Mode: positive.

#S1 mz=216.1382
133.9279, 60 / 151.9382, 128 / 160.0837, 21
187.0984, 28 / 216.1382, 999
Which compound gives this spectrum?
Best ion formula, uncertain: C14H18NO+. Another ion of the same compound would help confirm this. Observed at 5.8 min.

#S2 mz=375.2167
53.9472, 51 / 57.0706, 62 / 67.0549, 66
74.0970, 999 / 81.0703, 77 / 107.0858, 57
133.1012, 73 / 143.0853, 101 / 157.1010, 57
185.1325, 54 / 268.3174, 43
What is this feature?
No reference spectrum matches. No confident formula. Fragments with one fitting formula: 133.1012 C10H13+, 107.0858 C8H11+, 81.0703 C6H9+, 74.0970 C4H12N+. Observed at 9.1 min.

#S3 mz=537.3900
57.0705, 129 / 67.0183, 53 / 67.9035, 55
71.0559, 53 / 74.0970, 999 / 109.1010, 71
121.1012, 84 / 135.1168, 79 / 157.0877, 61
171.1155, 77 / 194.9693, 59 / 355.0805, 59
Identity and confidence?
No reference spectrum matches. Ranked ion formulas (unconfirmed): C30H53N2O6+, score 0.45. Fragments with one fitting formula: 135.1168 C10H15+, 121.1012 C9H13+, 109.1010 C8H13+, 74.0970 C4H12N+, 67.0183 C4H3O+. Observed at 9.1 min.

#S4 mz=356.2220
57.0705, 124 [C4H9+] / 74.0970, 999 [C4H12N+] / 76.0750, 41 [C3H10NO+]
104.8584, 45 / 122.0526, 45 / 209.0599, 40
213.2237, 37 / 283.1320, 52 / 309.9005, 87
Identity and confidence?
Best ion formula, uncertain: C22H30NO3+. Another ion of the same compound would help confirm this. Observed at 8.7 min.

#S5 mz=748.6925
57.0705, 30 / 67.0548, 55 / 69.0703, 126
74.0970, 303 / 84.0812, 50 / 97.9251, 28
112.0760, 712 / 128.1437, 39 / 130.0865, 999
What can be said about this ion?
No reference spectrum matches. Ranked ion formulas (unconfirmed): C46H90N3O4+, score 0.23. Fragments with one fitting formula: 130.0865 C6H12NO2+, 112.0760 C6H10NO+, 74.0970 C4H12N+, 69.0703 C5H9+, 67.0548 C5H7+. Observed at 11.1 min.

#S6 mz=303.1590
57.0705, 144 [C4H9+] / 74.0971, 999 / 93.0704, 186 [C7H9+]
105.0704, 140 [C8H9+] / 107.0859, 154 [C8H11+] / 114.0916, 513
119.0857, 173 [C9H11+] / 143.0856, 218 [C11H11+] / 145.1014, 227 [C11H13+]
157.1015, 172 [C12H13+] / 159.1170, 210 [C12H15+] / 169.1014, 251 [C13H13+]
171.1169, 223 [C13H15+] / 173.0966, 181 [C12H13O+] / 173.1328, 160 [C13H17+]
183.1169, 238 [C14H15+] / 185.1329, 209 [C14H17+] / 187.1115, 223 [C13H15O+]
197.1326, 251 [C15H17+] / 199.1117, 164 [C14H15O+] / 201.0912, 166 [C13H13O2+]
201.1280, 164 [C14H17O+] / 211.1115, 155 [C15H15O+] / 211.1485, 165 [C16H19+]
213.1272, 164 [C15H17O+] / 215.1071, 225 [C14H15O2+] / 215.1427, 223 [C15H19O+]
219.1433, 213 / 229.1216, 173 / 239.1427, 259 [C17H19O+]
243.1015, 211 [C15H15O3+] / 243.1369, 260 / 257.1185, 225 [C16H17O3+]
257.1537, 463 [C17H21O2+] / 285.1483, 238 [C18H21O3+] / 303.1600, 472 [C18H23O4+ (precursor)]
Which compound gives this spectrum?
Ion formula C18H23O4+; adduct and structure open. Observed at 6.0 min.

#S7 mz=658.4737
52.9628, 26 / 57.0706, 42 [C4H9+] / 74.0972, 177
89.0602, 194 [C4H9O2+] / 133.0863, 80 [C6H13O3+] / 227.2005, 999 [C14H27O2+]
309.0046, 32
What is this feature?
[M+NH4]+ of C32H64O12; probably CCCCCCCCCCCC(=O)OCCOCCOCCOCCOCCOCCOCCOCCOCCOCCO or a near isomer. Class: Fatty Acyls. Observed at 10.2 min.
Chance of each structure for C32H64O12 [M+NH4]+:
  CCCCCCCCCCCC(=O)OCCOCCOCCOCCOCCOCCOCCOCCOCCOCCO 74%
  none of these 26%

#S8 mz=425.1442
57.0706, 120 [C4H9+] / 74.0970, 999 / 75.1006, 138
83.0499, 105 [C5H7O+] / 95.0495, 132 [C6H7O+] / 107.0859, 87 [C8H11+]
109.0654, 146 [C7H9O+] / 123.0806, 122 [C8H11O+] / 137.0597, 101 [C8H9O2+]
159.0806, 85 [C11H11O+] / 171.1169, 118 [C13H15+] / 173.0957, 115 [C12H13O+]
183.1169, 96 [C14H15+] / 185.0962, 115 [C13H13O+] / 189.0916, 104 [C12H13O2+]
191.0703, 85 [C11H11O3+] / 211.1114, 89 [C15H15O+] / 213.0914, 123 [C14H13O2+]
215.1063, 115 [C14H15O2+] / 225.1284, 91 [C16H17O+] / 227.1092, 99
231.1012, 117 [C14H15O3+] / 241.1225, 98 [C16H17O2+] / 255.1018, 139 [C16H15O3+]
257.1180, 153 [C16H17O3+] / 269.0818, 88 / 269.1166, 144
273.1133, 119 [C16H17O4+] / 287.0930, 98 [C16H15O5+] / 287.1285, 141 [C17H19O4+]
297.1129, 124 [C18H17O4+] / 315.1230, 144 [C18H19O5+] / 343.1166, 170
361.1271, 159 / 407.1354, 102 [C20H23O9+] / 425.1388, 164
What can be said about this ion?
Best ion formula, uncertain: C20H25O10+. Observed at 3.8 min.
Chance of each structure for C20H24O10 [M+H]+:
  Pasakbumin b, CC1=CC(=O)C(O)C2(C)C1CC1OC(=O)C(O)C3(O)C4(CO4)C(O)C4(O)OCC13C42 15%
  none of these 85%

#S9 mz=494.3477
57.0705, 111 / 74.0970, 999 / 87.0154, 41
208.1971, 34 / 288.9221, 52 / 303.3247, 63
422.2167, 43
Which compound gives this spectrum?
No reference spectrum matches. Ranked ion formulas (unconfirmed): C28H48NO6+, score 0.32. Fragments with one fitting formula: 74.0970 C4H12N+. Observed at 9.9 min.

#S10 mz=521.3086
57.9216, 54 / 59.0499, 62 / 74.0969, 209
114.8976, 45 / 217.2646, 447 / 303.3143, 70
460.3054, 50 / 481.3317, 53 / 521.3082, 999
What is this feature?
Ion formula C27H46NaO8+; adduct and structure open. Another ion of the same compound would help confirm this. Observed at 10.4 min.

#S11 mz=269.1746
55.0546, 65 [C4H7+] / 57.0704, 196 [C4H9+] / 67.0546, 99 [C5H7+]
69.0705, 135 [C5H9+] / 71.0860, 127 [C5H11+] / 79.9828, 60
81.0702, 105 [C6H9+] / 83.0859, 70 [C6H11+] / 85.1016, 81 [C6H13+]
93.0703, 118 [C7H9+] / 95.0857, 404 [C7H11+] / 107.0856, 181 [C8H11+]
109.1010, 205 [C8H13+] / 111.0818, 71 / 115.9760, 64
121.1014, 140 [C9H13+] / 121.9363, 76 / 123.0800, 63 [C8H11O+]
123.1168, 122 [C9H15+] / 135.0800, 138 [C9H11O+] / 139.0751, 96 [C8H11O2+]
145.1006, 95 [C11H13+] / 151.1479, 73 [C11H19+] / 153.0907, 77 [C9H13O2+]
162.9736, 63 / 163.1473, 74 / 165.1633, 121 [C12H21+]
169.1007, 62 [C13H13+] / 185.0962, 91 [C13H13O+] / 195.1173, 75
209.1325, 108 / 223.1105, 153 / 223.1479, 96
227.1051, 106 / 235.9815, 86 / 251.0064, 999
Identity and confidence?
Ion formula C15H25O4+; adduct and structure open. Observed at 8.8 min.

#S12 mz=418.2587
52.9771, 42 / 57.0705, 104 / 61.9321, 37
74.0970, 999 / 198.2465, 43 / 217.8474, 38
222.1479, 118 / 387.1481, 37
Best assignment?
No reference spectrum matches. No confident formula. Fragments with one fitting formula: 74.0970 C4H12N+, 57.0705 C4H9+. Observed at 8.2 min.

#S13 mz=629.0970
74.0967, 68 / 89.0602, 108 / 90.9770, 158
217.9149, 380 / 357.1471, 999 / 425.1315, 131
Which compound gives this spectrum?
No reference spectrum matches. No confident formula. Fragments with one fitting formula: 89.0602 C4H9O2+, 74.0967 C4H12N+. Observed at 12.5 min.

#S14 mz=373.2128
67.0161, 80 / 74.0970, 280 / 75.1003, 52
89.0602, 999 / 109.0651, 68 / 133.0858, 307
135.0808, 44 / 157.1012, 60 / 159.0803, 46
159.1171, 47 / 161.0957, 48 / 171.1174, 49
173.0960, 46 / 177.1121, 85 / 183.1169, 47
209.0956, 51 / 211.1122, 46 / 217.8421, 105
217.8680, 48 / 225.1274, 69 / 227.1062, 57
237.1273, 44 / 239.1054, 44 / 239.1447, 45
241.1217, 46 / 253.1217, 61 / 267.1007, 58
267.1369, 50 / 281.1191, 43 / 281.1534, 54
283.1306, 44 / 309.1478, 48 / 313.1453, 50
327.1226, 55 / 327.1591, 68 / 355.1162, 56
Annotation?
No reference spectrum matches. No confident formula. Fragments with one fitting formula: 157.1012 C12H13+, 133.0858 C6H13O3+, 109.0651 C7H9O+, 89.0602 C4H9O2+, 74.0970 C4H12N+. Commonly read as 133.0858 (polyethylene glycol unit), 89.0602 (polyethylene glycol unit), though other structures fit. Observed at 4.3 min.

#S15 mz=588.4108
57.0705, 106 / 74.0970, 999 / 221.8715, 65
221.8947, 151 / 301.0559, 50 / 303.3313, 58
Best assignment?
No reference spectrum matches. Ranked ion formulas (unconfirmed): C31H58NO9+, score 0.33. Fragments with one fitting formula: 74.0970 C4H12N+. Observed at 9.1 min.

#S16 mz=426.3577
57.0705, 118 [C4H9+] / 74.0970, 999 [C4H12N+] / 79.9464, 46
303.3152, 88
What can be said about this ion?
Best ion formula, uncertain: C25H48NO4+. Observed at 9.0 min.

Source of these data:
Source given for the study: environmental samples
Mass spectrometer: Q Exactive
Study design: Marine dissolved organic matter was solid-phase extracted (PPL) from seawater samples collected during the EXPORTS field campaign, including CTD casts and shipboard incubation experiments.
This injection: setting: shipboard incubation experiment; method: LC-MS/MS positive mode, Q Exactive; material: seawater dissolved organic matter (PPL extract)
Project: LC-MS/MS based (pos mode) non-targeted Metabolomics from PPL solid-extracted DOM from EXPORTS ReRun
Keywords: dom, EXPORTS, Marine Metabolomics
Accession: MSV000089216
